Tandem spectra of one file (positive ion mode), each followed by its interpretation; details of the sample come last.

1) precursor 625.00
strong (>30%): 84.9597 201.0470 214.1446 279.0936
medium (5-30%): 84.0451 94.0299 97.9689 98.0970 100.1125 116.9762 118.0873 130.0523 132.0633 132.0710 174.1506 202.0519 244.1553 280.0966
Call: Likely inorganic or metal-containing ion. A better scan would help confirm this. (p = 0.78). Observed at 0.7 min.

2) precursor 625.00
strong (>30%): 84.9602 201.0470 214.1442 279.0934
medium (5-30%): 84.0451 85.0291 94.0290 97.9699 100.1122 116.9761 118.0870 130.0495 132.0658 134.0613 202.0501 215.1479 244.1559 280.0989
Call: Likely inorganic or metal-containing ion. A better scan would help confirm this. (p = 0.78). Observed at 0.7 min.

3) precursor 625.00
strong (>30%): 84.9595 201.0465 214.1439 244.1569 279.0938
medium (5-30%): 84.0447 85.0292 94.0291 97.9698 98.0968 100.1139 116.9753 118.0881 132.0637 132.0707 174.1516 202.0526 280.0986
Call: Likely inorganic or metal-containing ion. A better scan would help confirm this. (p = 0.78). Observed at 0.7 min.

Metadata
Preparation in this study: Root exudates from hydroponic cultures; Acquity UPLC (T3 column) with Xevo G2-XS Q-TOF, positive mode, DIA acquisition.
Run type: pooled QC
Method: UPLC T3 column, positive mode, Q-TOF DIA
Dataset: CoverCrop RootExudates LCMS/MS DIA
